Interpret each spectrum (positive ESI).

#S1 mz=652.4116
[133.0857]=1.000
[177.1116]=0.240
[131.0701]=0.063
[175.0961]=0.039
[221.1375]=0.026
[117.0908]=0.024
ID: [M+NH4]+ of C28H58O15, probably HO-PEG14-OH, OCCOCCOCCOCCOCCOCCOCCOCCOCCOCCOCCOCCOCCOCCO. Class: Organooxygen compounds. tR 3.7 min.
Assigned peaks: 131.0701 C6H11O3+ | 133.0857 C6H13O3+ | 177.1116 C8H17O4+
Structure candidates for C28H58O15 [M+NH4]+, most likely first: HO-PEG14-OH, OCCOCCOCCOCCOCCOCCOCCOCCOCCOCCOCCOCCOCCOCCO 0.82 | something else 0.18

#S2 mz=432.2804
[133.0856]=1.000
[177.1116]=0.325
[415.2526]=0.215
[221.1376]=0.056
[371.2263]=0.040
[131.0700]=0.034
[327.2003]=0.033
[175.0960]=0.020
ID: [M+NH4]+ of C18H38O10, probably Nonaethylene glycol, OCCOCCOCCOCCOCCOCCOCCOCCOCCO. Class: Organooxygen compounds. tR 3.8 min.
Assigned peaks: 133.0856 C6H13O3+ | 177.1116 C8H17O4+ | 221.1376 C10H21O5+ | 371.2263 C16H35O9+ | 415.2526 C18H39O10+
Structure candidates for C18H38O10 [M+NH4]+, most likely first: Nonaethylene glycol, OCCOCCOCCOCCOCCOCCOCCOCCOCCO 0.77 | something else 0.23

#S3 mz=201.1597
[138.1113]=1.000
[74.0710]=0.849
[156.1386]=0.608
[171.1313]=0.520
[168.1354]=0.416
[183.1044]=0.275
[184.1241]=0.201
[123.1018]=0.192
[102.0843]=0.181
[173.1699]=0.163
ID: Ion formula probably C10H21N2O2+. This scan alone may not settle the call. Much of the strong signal is not assigned to this ion. tR 3.8 min.

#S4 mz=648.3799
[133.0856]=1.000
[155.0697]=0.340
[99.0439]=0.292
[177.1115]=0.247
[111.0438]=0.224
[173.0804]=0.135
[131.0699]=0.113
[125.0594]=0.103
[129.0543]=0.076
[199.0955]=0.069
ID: C28H58NO15+; most likely C28H54O15 as [M+NH4]+. No structure assigned. tR 3.9 min.
Assigned peaks: 99.0439 C5H7O2+ | 111.0438 C6H7O2+ | 125.0594 C7H9O2+ | 129.0543 C6H9O3+ | 131.0699 C6H11O3+ | 133.0856 C6H13O3+ | 155.0697 C8H11O3+ | 173.0804 C8H13O4+ | 177.1115 C8H17O4+ | 199.0955 C10H15O4+

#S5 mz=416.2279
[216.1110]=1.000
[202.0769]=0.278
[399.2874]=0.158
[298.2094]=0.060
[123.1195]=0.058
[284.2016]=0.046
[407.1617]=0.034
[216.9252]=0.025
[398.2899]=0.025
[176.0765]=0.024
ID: Composition C20H34NO8+; not identified further. This scan alone may not settle the call. Much of the strong signal is not assigned to this ion. tR 4.0 min.

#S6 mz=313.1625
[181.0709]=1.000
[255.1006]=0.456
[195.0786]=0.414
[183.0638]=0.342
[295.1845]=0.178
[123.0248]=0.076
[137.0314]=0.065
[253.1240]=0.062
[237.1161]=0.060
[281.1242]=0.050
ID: C14H26NaO6+; most likely C14H26O6 as [M+Na]+. No structure assigned. This scan alone may not settle the call. tR 4.1 min.
Assigned peaks: 181.0709 C6H13O6+ | 183.0638 C7H12NaO4+

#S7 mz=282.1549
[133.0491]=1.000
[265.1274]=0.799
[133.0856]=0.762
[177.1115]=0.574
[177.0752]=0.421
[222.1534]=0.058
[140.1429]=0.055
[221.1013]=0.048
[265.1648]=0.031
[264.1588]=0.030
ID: Tentatively 1,3,6,9,12,15-hexaoxacycloheptadecan-2-one, O=C1OCCOCCOCCOCCOCCO1 (C11H20O7, [M+NH4]+). Class: Organic carbonic acids and derivatives. tR 4.1 min.
Assigned peaks: 133.0491 C5H9O4+ | 133.0856 C6H13O3+ | 177.0752 C7H13O5+ | 177.1115 C8H17O4+ | 221.1013 C9H17O6+ | 265.1274 C11H21O7+
Structure candidates for C11H20O7 [M+NH4]+, most likely first: 1,3,6,9,12,15-hexaoxacycloheptadecan-2-one, O=C1OCCOCCOCCOCCOCCO1 0.69 | 1,3,6,9,12,15-hexaoxacycloheptadecan-4-one, O=C1COCCOCCOCCOCCOCO1 0.03 | something else 0.28

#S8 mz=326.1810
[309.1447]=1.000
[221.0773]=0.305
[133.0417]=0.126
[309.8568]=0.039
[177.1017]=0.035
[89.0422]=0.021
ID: Composition C13H28NO8+; not identified further. This scan alone may not settle the call. tR 4.2 min.

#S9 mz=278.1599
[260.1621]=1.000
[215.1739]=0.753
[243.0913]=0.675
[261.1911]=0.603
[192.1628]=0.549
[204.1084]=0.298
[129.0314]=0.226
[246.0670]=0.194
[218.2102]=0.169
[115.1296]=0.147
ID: No annotation. tR 4.2 min.

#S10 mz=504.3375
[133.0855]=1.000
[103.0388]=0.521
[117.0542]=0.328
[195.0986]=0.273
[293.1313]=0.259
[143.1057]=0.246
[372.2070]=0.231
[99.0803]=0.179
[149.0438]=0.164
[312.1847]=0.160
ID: C22H50NO11+; most likely C22H46O11 as [M+NH4]+. No structure assigned. Class: Organooxygen compounds. This scan alone may not settle the call. tR 4.2 min.
Assigned peaks: 99.0803 C6H11O+ | 103.0388 C4H7O3+ | 117.0542 C5H9O3+ | 133.0855 C6H13O3+ | 143.1057 C8H15O2+ | 149.0438 C5H9O5+
Structure candidates for C22H46O11 [M+NH4]+, most likely first: OCCOCCOCCOCCOCCCCOCCOCCOCCOCCOCCO 0.04 | CCOCCOCCOCCOCCOCCOCCOCCOCCOCCOCCO 0.04 | CCCCOC(O)COCCOCCOCCOCCOCCOCCOCCOCCO 0.03 | something else 0.89

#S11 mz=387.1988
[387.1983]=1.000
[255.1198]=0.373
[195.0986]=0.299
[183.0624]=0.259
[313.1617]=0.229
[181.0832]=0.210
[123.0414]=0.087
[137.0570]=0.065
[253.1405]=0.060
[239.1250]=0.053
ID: C17H32NaO8+; most likely C17H32O8 as [M+Na]+. No structure assigned. tR 4.3 min.
Assigned peaks: 123.0414 C5H8NaO2+ | 137.0570 C6H10NaO2+ | 181.0832 C8H14NaO3+ | 183.0624 C7H12NaO4+ | 195.0986 C9H16NaO3+ | 239.1250 C11H20NaO4+ | 253.1405 C12H22NaO4+ | 255.1198 C11H20NaO5+ | 387.1983 C17H32NaO8+ precursor

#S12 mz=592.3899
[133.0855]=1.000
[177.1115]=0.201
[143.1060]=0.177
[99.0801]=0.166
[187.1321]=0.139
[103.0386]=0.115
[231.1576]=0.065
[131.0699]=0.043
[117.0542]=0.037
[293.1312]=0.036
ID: Ion formula probably C26H58NO13+. tR 4.3 min.
Assigned peaks: 99.0801 C6H11O+ | 103.0386 C4H7O3+ | 131.0699 C6H11O3+ | 133.0855 C6H13O3+ | 143.1060 C8H15O2+ | 177.1115 C8H17O4+ | 187.1321 C10H19O3+ | 231.1576 C12H23O4+
Structure candidates for C26H54O13 [M+NH4]+, most likely first: OCCOCCOCCOCCOCCOCCCCOCCOCCOCCOCCOCCOCCO 0.15 | something else 0.85

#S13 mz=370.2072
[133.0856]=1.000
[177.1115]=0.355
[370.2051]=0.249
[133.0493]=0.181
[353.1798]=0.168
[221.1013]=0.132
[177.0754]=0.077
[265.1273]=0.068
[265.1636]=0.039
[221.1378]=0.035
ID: Precursor loses NH3 to 353.1798. Formula candidates: C15H32NO9+ (86% of fragment height). If right, neutral C15H28O9, [M+NH4]+. If C15H32NO9+: peaks explained: 353.1798 C15H29O9+, 265.1273 C11H21O7+, 221.1013 C9H17O6+, 177.1115 C8H17O4+, 177.0754 C7H13O5+, 133.0856 C6H13O3+, 133.0493 C5H9O4+. tR 4.4 min.

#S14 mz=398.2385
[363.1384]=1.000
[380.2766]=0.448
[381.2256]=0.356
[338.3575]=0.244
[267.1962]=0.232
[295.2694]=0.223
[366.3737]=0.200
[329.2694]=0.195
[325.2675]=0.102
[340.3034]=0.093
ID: Ion formula probably C17H36NO9+. Another ion of the same compound would help confirm this. Much of the strong signal is not assigned to this ion. tR 4.6 min.

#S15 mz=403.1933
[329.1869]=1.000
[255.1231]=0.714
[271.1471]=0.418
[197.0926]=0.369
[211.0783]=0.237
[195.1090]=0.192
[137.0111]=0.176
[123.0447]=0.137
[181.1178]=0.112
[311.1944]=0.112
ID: Ion formula probably C17H32NaO9+. This scan alone may not settle the call. Much of the strong signal is not assigned to this ion. tR 4.7 min.

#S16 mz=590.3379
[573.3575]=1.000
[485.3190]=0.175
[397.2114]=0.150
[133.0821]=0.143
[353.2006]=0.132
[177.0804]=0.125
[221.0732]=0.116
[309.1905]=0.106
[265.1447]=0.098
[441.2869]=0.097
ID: Composition C25H52NO14+; not identified further. This scan alone may not settle the call. Much of the strong signal is not assigned to this ion. tR 4.7 min.

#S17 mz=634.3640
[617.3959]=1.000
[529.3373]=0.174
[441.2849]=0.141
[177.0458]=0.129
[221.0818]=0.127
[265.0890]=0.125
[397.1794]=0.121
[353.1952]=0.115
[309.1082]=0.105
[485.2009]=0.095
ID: Composition C27H56NO15+; not identified further. This scan alone may not settle the call. Much of the strong signal is not assigned to this ion. tR 4.8 min.

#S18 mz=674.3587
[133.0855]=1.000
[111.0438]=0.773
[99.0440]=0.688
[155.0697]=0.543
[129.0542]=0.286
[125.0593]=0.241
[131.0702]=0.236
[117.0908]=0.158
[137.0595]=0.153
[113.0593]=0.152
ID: C29H56NO16+; most likely C29H52O16 as [M+NH4]+. No structure assigned. tR 4.8 min.
Assigned peaks: 99.0440 C5H7O2+ | 111.0438 C6H7O2+ | 113.0593 C6H9O2+ | 117.0908 C6H13O2+ | 125.0593 C7H9O2+ | 129.0542 C6H9O3+ | 131.0702 C6H11O3+ | 133.0855 C6H13O3+ | 137.0595 C8H9O2+ | 155.0697 C8H11O3+

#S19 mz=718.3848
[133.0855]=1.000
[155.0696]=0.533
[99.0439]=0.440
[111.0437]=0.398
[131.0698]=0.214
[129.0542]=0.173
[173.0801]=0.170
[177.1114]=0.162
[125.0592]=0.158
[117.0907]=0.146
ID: C31H60NO17+; most likely C31H56O17 as [M+NH4]+. No structure assigned. tR 4.8 min.
Assigned peaks: 99.0439 C5H7O2+ | 111.0437 C6H7O2+ | 117.0907 C6H13O2+ | 125.0592 C7H9O2+ | 129.0542 C6H9O3+ | 131.0698 C6H11O3+ | 133.0855 C6H13O3+ | 155.0696 C8H11O3+ | 173.0801 C8H13O4+ | 177.1114 C8H17O4+

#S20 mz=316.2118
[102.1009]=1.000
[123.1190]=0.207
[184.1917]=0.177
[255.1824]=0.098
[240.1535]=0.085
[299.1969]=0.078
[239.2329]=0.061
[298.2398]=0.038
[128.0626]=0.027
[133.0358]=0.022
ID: Composition C16H30NO5+; not identified further. This scan alone may not settle the call. Much of the strong signal is not assigned to this ion. tR 4.8 min.

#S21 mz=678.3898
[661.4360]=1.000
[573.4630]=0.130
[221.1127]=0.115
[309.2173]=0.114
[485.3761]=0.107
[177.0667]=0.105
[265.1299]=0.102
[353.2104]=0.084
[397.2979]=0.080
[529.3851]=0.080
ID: Composition C29H60NO16+; not identified further. This scan alone may not settle the call. Much of the strong signal is not assigned to this ion. tR 4.9 min.

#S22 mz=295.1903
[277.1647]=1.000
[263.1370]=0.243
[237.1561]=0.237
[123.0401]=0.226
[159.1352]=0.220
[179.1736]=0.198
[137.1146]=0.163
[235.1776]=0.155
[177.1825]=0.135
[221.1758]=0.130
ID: Composition C17H27O4+; not identified further. This scan alone may not settle the call. Much of the strong signal is not assigned to this ion. tR 4.9 min.

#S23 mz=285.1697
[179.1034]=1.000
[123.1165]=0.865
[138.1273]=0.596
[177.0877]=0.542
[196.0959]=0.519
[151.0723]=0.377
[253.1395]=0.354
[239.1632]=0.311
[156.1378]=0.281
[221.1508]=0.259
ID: Ion formula probably C15H25O5+. Another ion of the same compound would help confirm this. tR 4.9 min.

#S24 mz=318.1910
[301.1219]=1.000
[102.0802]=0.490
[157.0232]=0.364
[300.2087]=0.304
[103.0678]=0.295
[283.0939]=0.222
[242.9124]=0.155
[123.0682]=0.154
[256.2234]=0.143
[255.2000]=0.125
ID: Ion formula probably C15H28NO6+. This scan alone may not settle the call. Much of the strong signal is not assigned to this ion. tR 4.9 min.

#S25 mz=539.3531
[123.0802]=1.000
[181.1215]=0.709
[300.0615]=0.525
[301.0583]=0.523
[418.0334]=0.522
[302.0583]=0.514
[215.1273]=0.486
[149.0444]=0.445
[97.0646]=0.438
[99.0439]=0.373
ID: No confident match or formula. tR 5.0 min.

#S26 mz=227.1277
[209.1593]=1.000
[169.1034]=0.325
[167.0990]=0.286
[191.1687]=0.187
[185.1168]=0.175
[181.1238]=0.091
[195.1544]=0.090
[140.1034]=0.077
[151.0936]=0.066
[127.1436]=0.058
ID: Composition C12H19O4+; not identified further. This scan alone may not settle the call. Much of the strong signal is not assigned to this ion. tR 5.1 min.

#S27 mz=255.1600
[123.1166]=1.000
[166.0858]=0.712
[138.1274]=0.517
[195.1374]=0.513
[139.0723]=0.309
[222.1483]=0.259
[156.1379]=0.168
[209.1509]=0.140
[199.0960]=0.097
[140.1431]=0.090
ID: Composition C14H23O4+; not identified further. This scan alone may not settle the call. tR 5.1 min.

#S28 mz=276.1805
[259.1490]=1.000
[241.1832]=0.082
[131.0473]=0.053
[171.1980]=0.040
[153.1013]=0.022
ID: Ion formula probably C13H26NO5+. Another ion of the same compound would help confirm this. Much of the strong signal is not assigned to this ion. tR 5.2 min.

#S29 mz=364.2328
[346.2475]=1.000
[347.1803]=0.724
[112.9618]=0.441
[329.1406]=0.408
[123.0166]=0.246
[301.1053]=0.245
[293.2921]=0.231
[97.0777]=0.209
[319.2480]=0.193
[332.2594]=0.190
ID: Not annotated. tR 5.3 min.

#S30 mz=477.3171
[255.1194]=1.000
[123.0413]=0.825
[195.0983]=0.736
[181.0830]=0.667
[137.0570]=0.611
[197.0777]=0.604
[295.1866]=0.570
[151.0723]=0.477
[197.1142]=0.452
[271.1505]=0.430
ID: Ion formula probably C28H45O6+. This spectrum alone may not be enough to confirm it. Much of the strong signal is not assigned to this ion. tR 5.3 min.

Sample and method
Sample origin: Homo sapiens
Acquired on: LTQ Orbitrap Velos
Time: 24 h
Material: primary lung fibroblasts
Method: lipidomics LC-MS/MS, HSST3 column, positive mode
Treatment: icMERS-CoV infection
Title: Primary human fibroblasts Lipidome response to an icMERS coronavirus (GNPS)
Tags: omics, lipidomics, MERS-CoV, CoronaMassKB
